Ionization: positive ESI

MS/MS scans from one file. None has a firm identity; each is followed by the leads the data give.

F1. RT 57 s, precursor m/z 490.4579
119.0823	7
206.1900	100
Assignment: Best ion formula, uncertain: C32H60NO2+. This ion alone may not settle the call. Estimated probability 0.80.
Peaks: 206.1900 C14H24N+

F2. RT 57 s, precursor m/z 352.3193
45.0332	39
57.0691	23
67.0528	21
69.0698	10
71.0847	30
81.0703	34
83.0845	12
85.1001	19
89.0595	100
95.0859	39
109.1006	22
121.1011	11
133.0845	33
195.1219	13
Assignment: Best ion formula, uncertain: C22H42NO2+. This ion alone may not settle the call. Estimated probability 0.75.
Peaks: 121.1011 C9H13+ | 109.1006 C8H13+ | 95.0859 C7H11+ | 85.1001 C6H13+ | 83.0845 C6H11+ | 81.0703 C6H9+ | 71.0847 C5H11+ | 69.0698 C5H9+ | 67.0528 C5H7+ | 57.0691 C4H9+ | 45.0332 C2H5O+

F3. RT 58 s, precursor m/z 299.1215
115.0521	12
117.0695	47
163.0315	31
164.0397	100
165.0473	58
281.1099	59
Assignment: Tentatively Cc1ccc2nc(SCC(C)(O)c3ccccc3)[nH]c2c1 (C17H18N2OS, [M+H]+). Estimated probability 0.63.
Structure candidates for C17H18N2OS [M+H]+, most likely first: 63% Cc1ccc2nc(SCC(C)(O)c3ccccc3)[nH]c2c1 | 37% other
Peaks: 281.1099 C17H17N2S+ (loss of H2O) | 165.0473 C8H9N2S+ | 163.0315 C8H7N2S+ | 117.0695 C9H9+ | 115.0521 C9H7+

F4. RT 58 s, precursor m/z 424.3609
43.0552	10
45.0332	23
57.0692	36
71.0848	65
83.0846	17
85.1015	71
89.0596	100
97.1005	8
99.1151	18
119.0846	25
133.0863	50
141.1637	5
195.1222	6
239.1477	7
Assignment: Tentatively Laureth-5, CCCCCCCCCCCCOCCOCCOCCOCCOCCO or a related isomer (C22H46O6, [M+NH4]+). Estimated probability 0.67.
Structure candidates for C22H46O6 [M+NH4]+, most likely first: 67% Laureth-5, CCCCCCCCCCCCOCCOCCOCCOCCOCCO | 7% CCCCCC(C)CCCCCOCCOCCOCCOCCOCCO | 6% CCCCCCCCC(C)CCOCCOCCOCCOCCOCCO | 3% CCCCCCC(C)CCCCOCCOCCOCCOCCOCCO | 17% other
Peaks: 239.1477 C10H23O6+ | 195.1222 C8H19O5+ | 141.1637 C10H21+ | 119.0846 C9H11+ | 99.1151 C7H15+ | 97.1005 C7H13+ | 85.1015 C6H13+ | 83.0846 C6H11+ | 71.0848 C5H11+ | 57.0692 C4H9+ | 45.0332 C2H5O+ | 43.0552 C3H7+

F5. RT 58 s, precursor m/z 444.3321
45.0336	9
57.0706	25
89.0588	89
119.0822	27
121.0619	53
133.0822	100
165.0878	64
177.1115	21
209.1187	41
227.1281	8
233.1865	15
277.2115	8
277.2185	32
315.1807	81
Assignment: Ion formula C24H46NO6+; adduct and structure open. Some main peaks are unassigned, so the spectrum may be mixed.

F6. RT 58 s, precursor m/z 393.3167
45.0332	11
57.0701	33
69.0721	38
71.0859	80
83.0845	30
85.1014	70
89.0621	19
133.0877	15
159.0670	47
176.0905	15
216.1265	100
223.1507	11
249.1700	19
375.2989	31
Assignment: Ion formula C28H41O+; adduct and structure open. Possibly formed in the source. Some main peaks are unassigned, so the spectrum may be mixed.

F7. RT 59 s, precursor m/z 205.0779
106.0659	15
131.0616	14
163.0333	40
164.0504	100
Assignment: Best ion formula, uncertain: C11H13N2S+. Some main peaks are unassigned, so the spectrum may be mixed.

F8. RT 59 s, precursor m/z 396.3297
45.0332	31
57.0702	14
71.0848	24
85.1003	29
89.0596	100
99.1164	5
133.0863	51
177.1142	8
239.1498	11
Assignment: Tentatively 2-[2-[2-[2-(2-decoxyethoxy)ethoxy]ethoxy]ethoxy]ethanol, CCCCCCCCCCOCCOCCOCCOCCOCCO or a related isomer (C20H42O6, [M+NH4]+). Likely class: Organooxygen compounds. Estimated probability 0.51.
Structure candidates for C20H42O6 [M+NH4]+, most likely first: 51% 2-[2-[2-[2-(2-decoxyethoxy)ethoxy]ethoxy]ethoxy]ethanol, CCCCCCCCCCOCCOCCOCCOCCOCCO | 6% CCCCC(C)CCCCOCCOCCOCCOCCOCCO | 5% CCCCCCC(C)CCOCCOCCOCCOCCOCCO | 4% CC(C)CCCCCCCOCCOCCOCCOCCOCCO | 4% CCCCCC(C)CCCOCCOCCOCCOCCOCCO | 30% other
Peaks: 239.1498 C10H23O6+ | 133.0863 C6H13O3+ | 99.1164 C7H15+ | 89.0596 C4H9O2+ | 85.1003 C6H13+ | 71.0848 C5H11+ | 57.0702 C4H9+ | 45.0332 C2H5O+

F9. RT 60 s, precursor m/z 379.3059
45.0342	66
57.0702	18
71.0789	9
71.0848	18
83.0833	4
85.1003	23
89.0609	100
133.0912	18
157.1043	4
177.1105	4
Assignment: Best ion formula, uncertain: C20H43O6+. This ion alone may not settle the call. Estimated probability 0.87.
Peaks: 177.1105 C8H17O4+ | 89.0609 C4H9O2+ | 85.1003 C6H13+ | 71.0848 C5H11+ | 57.0702 C4H9+ | 45.0342 C2H5O+

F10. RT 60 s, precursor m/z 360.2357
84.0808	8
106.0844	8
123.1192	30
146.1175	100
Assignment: Ion formula C18H34NO6+; adduct and structure open. A better scan would help confirm this. Estimated probability 0.91.
Peaks: 146.1175 C7H16NO2+ | 106.0844 C4H12NO2+ | 84.0808 C5H10N+

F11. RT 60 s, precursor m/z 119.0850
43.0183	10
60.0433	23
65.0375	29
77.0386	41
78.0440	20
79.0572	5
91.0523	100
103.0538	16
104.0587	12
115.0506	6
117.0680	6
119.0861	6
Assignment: Best ion formula, uncertain: C9H11+. Possibly formed in the source. Estimated probability 0.87.
Peaks: 119.0861 C9H11+ precursor | 103.0538 C8H7+ (loss of CH4) | 91.0523 C7H7+ (loss of C2H4) | 77.0386 C6H5+ (loss of C3H6) | 65.0375 C5H5+ (loss of C4H6)

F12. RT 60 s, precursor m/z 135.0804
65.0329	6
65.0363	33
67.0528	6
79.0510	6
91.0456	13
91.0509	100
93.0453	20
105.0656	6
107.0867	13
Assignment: Best ion formula, uncertain: C9H11O+. Possibly formed in the source. Some main peaks are unassigned, so the spectrum may be mixed.

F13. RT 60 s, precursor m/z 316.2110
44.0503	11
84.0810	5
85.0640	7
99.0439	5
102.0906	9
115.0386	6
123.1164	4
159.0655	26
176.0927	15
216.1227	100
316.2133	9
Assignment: Tentatively COC(=O)CCC(=O)OCCN1C(C)(C)CC(O)CC1(C)C (C16H29NO5, [M+H]+). Estimated probability 0.66.
Structure candidates for C16H29NO5 [M+H]+, most likely first: 66% COC(=O)CCC(=O)OCCN1C(C)(C)CC(O)CC1(C)C | 6% C=C(CC(=O)OC)OOCCN1C(C)(C)CC(O)CC1(C)C | 3% COC(=O)CCC(=O)OCCN1C(C)(C)CCC(O)C1(C)C | 25% other
Peaks: 316.2133 C16H30NO5+ precursor | 216.1227 C10H18NO4+ | 176.0927 C7H14NO4+ | 159.0655 C7H11O4+ | 123.1164 C9H15+ | 115.0386 C5H7O3+ | 102.0906 C5H12NO+ | 99.0439 C5H7O2+ | 85.0640 C5H9O+ | 84.0810 C5H10N+ | 44.0503 C2H6N+

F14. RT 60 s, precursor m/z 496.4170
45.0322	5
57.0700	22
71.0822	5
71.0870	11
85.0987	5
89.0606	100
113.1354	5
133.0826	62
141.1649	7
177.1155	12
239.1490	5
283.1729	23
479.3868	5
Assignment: Tentatively 3,6,9,12,15,18-Hexaoxadotriacontan-1-ol, CCCCCCCCCCCCCCOCCOCCOCCOCCOCCOCCO or a related isomer (C26H54O7, [M+NH4]+). Estimated probability 0.57.
Structure candidates for C26H54O7 [M+NH4]+, most likely first: 57% 3,6,9,12,15,18-Hexaoxadotriacontan-1-ol, CCCCCCCCCCCCCCOCCOCCOCCOCCOCCOCCO | 43% other
Peaks: 283.1729 C12H27O7+ | 239.1490 C10H23O6+ | 141.1649 C10H21+ | 71.0870 C5H11+ | 57.0700 C4H9+ | 45.0322 C2H5O+

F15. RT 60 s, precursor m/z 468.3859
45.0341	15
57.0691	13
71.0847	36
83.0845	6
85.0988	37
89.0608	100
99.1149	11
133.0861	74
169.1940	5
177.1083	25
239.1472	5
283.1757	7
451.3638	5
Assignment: Tentatively Hexaethylene glycol monododecyl ether, CCCCCCCCCCCCOCCOCCOCCOCCOCCOCCO or a related isomer (C24H50O7, [M+NH4]+). Estimated probability 0.56.
Structure candidates for C24H50O7 [M+NH4]+, most likely first: 56% Hexaethylene glycol monododecyl ether, CCCCCCCCCCCCOCCOCCOCCOCCOCCOCCO | 44% other
Peaks: 451.3638 C24H51O7+ (loss of NH3) | 283.1757 C12H27O7+ | 239.1472 C10H23O6+ | 169.1940 C12H25+ | 99.1149 C7H15+ | 83.0845 C6H11+ | 71.0847 C5H11+ | 57.0691 C4H9+ | 45.0341 C2H5O+
